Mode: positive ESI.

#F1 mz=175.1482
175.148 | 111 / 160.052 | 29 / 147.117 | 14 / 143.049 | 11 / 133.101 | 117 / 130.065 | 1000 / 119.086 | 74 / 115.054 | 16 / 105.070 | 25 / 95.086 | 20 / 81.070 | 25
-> Tentative composition C13H19+. A better scan would help confirm this. Much of the strong signal is not assigned to this ion. Eluted at 2.8 min.

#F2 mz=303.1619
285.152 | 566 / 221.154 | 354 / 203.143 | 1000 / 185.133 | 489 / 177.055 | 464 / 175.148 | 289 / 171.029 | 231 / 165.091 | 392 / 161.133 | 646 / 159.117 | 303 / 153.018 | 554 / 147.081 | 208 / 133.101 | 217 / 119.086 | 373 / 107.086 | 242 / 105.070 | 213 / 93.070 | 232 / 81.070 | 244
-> Formula candidates: C15H27O4S+ 0.86. The first would be C15H26O4S as [M+H]+. If C15H27O4S+: assigned ions: 285.152 C15H25O3S+, 221.154 C14H21O2+, 203.143 C14H19O+, 185.133 C14H17+, 175.148 C13H19+, 165.091 C10H13O2+, 161.133 C12H17+, 159.117 C12H15+, 147.081 C10H11O+, 133.101 C10H13+, 119.086 C9H11+, 107.086 C8H11+, 105.070 C8H9+, 93.070 C7H9+, 81.070 C6H9+. Precursor loses H2O to 285.152. Eluted at 2.9 min.

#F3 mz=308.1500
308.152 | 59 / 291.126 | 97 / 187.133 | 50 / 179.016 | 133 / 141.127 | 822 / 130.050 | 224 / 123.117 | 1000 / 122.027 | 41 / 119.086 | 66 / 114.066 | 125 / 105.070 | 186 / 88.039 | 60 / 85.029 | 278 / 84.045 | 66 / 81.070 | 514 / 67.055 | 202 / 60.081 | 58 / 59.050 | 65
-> Formula candidates: C16H22NO5+ 0.77. If C16H22NO5+: assigned ions: 187.133 C10H19O3+, 141.127 C9H17O+, 123.117 C9H15+, 119.086 C9H11+, 105.070 C8H9+, 85.029 C4H5O2+, 81.070 C6H9+, 67.055 C5H7+, 59.050 C3H7O+. Precursor loses C8H13NO5 to 105.070. Eluted at 2.8 min.

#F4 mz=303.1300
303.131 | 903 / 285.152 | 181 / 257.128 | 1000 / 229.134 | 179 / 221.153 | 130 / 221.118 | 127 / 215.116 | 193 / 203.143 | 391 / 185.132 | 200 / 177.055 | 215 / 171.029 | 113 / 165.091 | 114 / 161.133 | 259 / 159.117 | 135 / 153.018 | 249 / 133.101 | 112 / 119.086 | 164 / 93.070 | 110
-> By mass alone: 133.101 C10H13+, 119.086 C9H11+, 93.070 C7H9+. Eluted at 2.8 min.

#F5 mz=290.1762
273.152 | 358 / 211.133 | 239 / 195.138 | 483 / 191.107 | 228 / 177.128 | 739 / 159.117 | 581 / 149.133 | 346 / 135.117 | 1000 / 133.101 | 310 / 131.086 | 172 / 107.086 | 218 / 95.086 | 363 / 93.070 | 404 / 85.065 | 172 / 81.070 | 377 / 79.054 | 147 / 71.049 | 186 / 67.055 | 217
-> Tentative composition C17H24NO3+. This spectrum alone may not be enough to confirm it. Eluted at 2.8 min.
Fragment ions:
67.055 C5H7+
71.049 C4H7O+
79.054 C6H7+
81.070 C6H9+
85.065 C5H9O+
93.070 C7H9+
95.086 C7H11+
107.086 C8H11+
131.086 C10H11+
133.101 C10H13+
135.117 C10H15+
149.133 C11H17+
159.117 C12H15+
177.128 C12H17O+
191.107 C12H15O2+
195.138 C12H19O2+
211.133 C12H19O3+

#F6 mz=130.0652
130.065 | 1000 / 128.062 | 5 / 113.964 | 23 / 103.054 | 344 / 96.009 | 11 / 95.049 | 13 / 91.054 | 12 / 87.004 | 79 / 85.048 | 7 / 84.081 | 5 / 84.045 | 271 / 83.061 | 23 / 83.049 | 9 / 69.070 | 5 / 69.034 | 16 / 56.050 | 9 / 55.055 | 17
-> Ion formula C9H8N+; adduct and structure open. A better scan would help confirm this. Eluted at 2.8 min.

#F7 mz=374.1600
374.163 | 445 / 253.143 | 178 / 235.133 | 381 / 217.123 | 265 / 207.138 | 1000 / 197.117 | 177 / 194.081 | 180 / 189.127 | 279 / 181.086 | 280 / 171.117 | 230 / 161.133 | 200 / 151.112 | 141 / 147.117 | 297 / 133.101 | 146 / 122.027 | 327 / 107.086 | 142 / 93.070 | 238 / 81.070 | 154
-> By mass alone: 171.117 C13H15+, 161.133 C12H17+, 147.117 C11H15+, 133.101 C10H13+, 107.086 C8H11+, 93.070 C7H9+, 81.070 C6H9+. Eluted at 2.8 min.

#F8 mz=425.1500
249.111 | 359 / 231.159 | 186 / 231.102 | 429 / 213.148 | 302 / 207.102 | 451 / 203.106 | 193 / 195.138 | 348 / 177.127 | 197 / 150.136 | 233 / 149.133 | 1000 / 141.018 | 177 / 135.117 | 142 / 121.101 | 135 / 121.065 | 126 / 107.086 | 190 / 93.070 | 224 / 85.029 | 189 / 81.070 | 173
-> Formula candidates: C26H21N2O4+ 0.12; C25H26ClO4+ 0.09. By mass alone: 149.133 C11H17+, 135.117 C10H15+, 121.101 C9H13+, 107.086 C8H11+, 93.070 C7H9+, 85.029 C4H5O2+, 81.070 C6H9+. Eluted at 2.8 min.

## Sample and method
Organism or sample type: Homo sapiens
Instrument: Q Exactive
Clinical group: healthy
Extract: methanol
Method: C18 positive ESI, Q Exactive
Material: urine
Data set: Amerindians UrbanizationGradient
